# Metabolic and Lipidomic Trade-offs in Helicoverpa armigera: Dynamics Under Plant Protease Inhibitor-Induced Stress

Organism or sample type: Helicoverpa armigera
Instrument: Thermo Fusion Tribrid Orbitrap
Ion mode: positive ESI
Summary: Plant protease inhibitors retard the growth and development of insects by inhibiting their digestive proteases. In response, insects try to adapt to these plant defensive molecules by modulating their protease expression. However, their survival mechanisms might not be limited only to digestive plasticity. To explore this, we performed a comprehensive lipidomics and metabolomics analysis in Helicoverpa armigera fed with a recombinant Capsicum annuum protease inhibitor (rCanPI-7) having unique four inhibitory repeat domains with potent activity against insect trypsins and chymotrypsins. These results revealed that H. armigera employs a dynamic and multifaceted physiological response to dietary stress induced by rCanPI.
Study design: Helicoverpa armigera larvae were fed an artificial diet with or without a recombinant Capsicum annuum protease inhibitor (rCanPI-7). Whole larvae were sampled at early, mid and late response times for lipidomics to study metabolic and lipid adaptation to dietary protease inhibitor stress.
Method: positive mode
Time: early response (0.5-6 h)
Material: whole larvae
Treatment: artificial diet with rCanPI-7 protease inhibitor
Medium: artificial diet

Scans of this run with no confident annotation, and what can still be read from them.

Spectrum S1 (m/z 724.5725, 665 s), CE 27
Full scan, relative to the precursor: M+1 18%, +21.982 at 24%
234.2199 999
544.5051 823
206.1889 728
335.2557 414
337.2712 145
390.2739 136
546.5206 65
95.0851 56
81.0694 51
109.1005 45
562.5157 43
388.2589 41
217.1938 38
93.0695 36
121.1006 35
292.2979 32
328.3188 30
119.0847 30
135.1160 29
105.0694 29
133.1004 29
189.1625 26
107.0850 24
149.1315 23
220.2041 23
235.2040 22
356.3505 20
Probably HexCer 36:3;O2, C42H77NO8, as [M+H]+.
Peak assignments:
562.5157 = C36H68NO3+ (loss of C6H10O5)
546.5206 = C36H68NO2+ (loss of C6H10O6)
544.5051 = C36H66NO2+ (loss of C6H12O6)
337.2712 = C21H37O3+
335.2557 = C21H35O3+
234.2199 = C16H28N+
206.1889 = C14H24N+
109.1005 = C8H13+
95.0851 = C7H11+
81.0694 = C6H9+

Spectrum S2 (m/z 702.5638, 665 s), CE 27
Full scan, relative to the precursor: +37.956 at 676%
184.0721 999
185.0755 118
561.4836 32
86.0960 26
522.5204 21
Probably SM 34:2;O2, C39H77N2O6P, as [M+H]+. The selected precursor is its M+1 isotope peak.

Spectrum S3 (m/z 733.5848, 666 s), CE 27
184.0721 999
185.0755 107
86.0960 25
Tentatively the lipid SM 35:1;O3 (C40H81N2O7P, [M+H]+). The spectrum may be mixed.
Peak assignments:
184.0721 = C5H15NO4P+

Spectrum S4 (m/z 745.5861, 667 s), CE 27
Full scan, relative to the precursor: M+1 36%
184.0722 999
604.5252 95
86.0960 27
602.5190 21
Ion C41H82N2O7P+, likely [M+H]+ of C41H81N2O7P; structure open.
Peak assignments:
604.5252 = C38H70NO4+ (loss of C3H12NO3P)
184.0722 = C5H15NO4P+

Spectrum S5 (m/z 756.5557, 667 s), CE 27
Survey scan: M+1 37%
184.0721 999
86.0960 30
Ion C42H79NO8P+, likely [M+H]+ of C42H78NO8P; structure open.
Peak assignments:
184.0721 = C5H15NO4P+

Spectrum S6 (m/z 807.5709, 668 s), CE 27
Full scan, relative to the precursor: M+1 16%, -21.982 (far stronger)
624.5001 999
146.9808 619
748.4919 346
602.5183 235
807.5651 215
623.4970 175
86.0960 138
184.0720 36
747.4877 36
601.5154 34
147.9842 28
Probably PC 36:3, C44H82NO8P, as [M+Na]+. The selected precursor is its M+1 isotope peak.

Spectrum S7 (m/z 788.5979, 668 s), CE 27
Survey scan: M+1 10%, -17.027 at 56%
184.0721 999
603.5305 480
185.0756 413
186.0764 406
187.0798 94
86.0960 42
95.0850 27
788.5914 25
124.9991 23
Ion formula probably C42H83N3O8P+. This ion alone may not settle the call.
Peak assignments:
788.5914 = C42H83N3O8P+ precursor
186.0764 = C8H12NO4+
86.0960 = C5H12N+

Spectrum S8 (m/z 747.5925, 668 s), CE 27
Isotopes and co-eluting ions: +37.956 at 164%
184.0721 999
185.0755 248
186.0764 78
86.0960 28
Probably SM 36:2;O3, C41H81N2O7P, as [M+H]+. The selected precursor is its M+2 isotope peak.
